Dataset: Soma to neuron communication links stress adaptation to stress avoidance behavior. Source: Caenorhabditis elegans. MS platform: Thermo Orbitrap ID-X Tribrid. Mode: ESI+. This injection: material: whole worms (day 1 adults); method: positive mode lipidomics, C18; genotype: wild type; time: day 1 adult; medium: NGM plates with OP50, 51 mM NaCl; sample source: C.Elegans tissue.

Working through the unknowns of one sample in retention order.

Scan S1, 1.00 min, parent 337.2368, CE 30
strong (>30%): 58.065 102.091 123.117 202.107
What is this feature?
Tentative composition C20H33O4+. A better scan would help confirm this. The spectrum may be mixed.

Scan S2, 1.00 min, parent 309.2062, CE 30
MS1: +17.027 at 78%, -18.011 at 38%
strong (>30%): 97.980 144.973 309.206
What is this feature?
Tentative composition C18H29O4+. A better scan would help confirm this.

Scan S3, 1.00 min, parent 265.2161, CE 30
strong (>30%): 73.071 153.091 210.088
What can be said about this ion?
Tentative composition C17H29O2+. A better scan would help confirm this. The spectrum may be mixed.

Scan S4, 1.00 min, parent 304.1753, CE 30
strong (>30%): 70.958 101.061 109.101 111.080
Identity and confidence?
Tentative composition C14H26NO6+. Estimated probability 0.61. The spectrum may be mixed.
Assigned peaks: 109.101: C8H13+; 111.080: C7H11O+

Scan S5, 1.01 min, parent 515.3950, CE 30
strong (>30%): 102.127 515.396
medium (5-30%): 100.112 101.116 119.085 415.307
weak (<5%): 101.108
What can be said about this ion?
Fragments with one fitting formula: 119.085 C9H11+, 102.127 C6H16N+, 100.112 C6H14N+. Formula candidates: C30H51N4O3+, score 0.38.

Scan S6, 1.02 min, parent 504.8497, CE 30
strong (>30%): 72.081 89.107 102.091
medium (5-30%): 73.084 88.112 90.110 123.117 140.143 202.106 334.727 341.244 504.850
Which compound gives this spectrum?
Fragments with one fitting formula: 140.143 C9H18N+, 123.117 C9H15+, 102.091 C5H12NO+, 89.107 C4H13N2+, 88.112 C5H14N+, 72.081 C4H10N+. The spectrum may be mixed.

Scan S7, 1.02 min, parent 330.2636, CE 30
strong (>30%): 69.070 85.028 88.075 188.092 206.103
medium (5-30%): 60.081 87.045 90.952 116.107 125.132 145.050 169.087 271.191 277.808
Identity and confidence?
Fragments with one fitting formula: 125.132 C9H17+, 116.107 C6H14NO+, 88.075 C4H10NO+, 85.028 C4H5O2+, 69.070 C5H9+, 60.081 C3H10N+. Commonly read as 85.028 (the acylcarnitine marker), though other structures fit. The spectrum may be mixed.

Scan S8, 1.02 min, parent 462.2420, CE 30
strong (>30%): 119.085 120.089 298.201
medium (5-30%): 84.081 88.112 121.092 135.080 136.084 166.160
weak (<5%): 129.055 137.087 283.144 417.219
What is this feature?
Formula candidates: C24H36N3O4S+, score 0.52. Top candidate: [M+H]+ of C24H35N3O4S. Assuming C24H36N3O4S+: main product ions: 417.219 C23H33N2O3S+, 298.201 C16H28NO4+, 283.144 C17H19N2O2+, 166.160 C11H20N+, 135.080 C9H11O+, 129.055 C6H9O3+, 119.085 C9H11+, 88.112 C5H14N+, 84.081 C5H10N+. The spectrum may be mixed.

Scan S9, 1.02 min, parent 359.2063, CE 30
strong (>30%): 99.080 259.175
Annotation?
Tentative composition C18H31O7+. This ion alone may not settle the call. The spectrum may be mixed.

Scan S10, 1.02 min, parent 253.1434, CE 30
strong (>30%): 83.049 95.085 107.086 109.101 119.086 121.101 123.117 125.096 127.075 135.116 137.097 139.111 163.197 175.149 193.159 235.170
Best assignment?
Tentative composition C14H21O4+. Estimated probability 0.86. The spectrum may be mixed.
Assigned peaks: 83.049: C5H7O+; 95.085: C7H11+; 107.086: C8H11+; 109.101: C8H13+; 121.101: C9H13+; 123.117: C9H15+; 125.096: C8H13O+; 127.075: C7H11O2+; 135.116: C10H15+; 139.111: C9H15O+

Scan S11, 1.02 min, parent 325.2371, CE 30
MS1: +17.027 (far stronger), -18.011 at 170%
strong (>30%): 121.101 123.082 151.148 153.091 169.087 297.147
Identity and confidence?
The ion is C19H33O4+. A better scan would help confirm this. Estimated probability 0.96.
Assigned peaks: 121.101: C9H13+; 151.148: C11H19+; 153.091: C9H13O2+

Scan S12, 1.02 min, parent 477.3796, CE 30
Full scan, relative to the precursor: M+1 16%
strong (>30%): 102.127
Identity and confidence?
Fragments with one fitting formula: 102.127 C6H16N+. Formula candidates: C27H49N4O3+, score 0.76. Top candidate: [M+H]+ of C27H48N4O3.

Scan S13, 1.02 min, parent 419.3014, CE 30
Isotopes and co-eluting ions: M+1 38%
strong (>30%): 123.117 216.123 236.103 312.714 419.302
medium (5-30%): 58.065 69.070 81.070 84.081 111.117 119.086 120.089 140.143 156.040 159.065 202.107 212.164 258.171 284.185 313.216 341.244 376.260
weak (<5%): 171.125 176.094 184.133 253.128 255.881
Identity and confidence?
Fragments with one fitting formula: 140.143 C9H18N+, 123.117 C9H15+, 119.086 C9H11+, 111.117 C8H15+, 84.081 C5H10N+, 81.070 C6H9+, 69.070 C5H9+, 58.065 C3H8N+.

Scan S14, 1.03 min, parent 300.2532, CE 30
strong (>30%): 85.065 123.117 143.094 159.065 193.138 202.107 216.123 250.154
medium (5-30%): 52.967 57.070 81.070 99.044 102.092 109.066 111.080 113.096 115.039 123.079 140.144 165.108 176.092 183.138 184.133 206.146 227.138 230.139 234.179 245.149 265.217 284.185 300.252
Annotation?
Tentative composition C17H34NO3+. A better scan would help confirm this. Some main peaks are unassigned, so the spectrum may be mixed. The spectrum may be mixed.

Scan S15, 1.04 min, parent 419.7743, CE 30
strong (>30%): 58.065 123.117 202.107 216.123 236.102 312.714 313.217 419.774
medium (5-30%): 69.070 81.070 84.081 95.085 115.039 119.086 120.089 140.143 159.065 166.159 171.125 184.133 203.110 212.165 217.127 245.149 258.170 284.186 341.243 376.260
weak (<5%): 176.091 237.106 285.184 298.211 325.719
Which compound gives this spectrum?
Fragments with one fitting formula: 166.159 C11H20N+, 140.143 C9H18N+, 123.117 C9H15+, 119.086 C9H11+, 115.039 C5H7O3+, 95.085 C7H11+, 84.081 C5H10N+, 81.070 C6H9+, 69.070 C5H9+, 58.065 C3H8N+. Commonly read as 84.081 (lysine or pipecolate immonium), though other structures fit. The spectrum may be mixed.

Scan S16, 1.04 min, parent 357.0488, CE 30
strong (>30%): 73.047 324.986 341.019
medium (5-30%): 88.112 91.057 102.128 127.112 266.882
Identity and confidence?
Fragments with one fitting formula: 127.112 C8H15O+, 102.128 C6H16N+, 88.112 C5H14N+. The spectrum may be mixed.
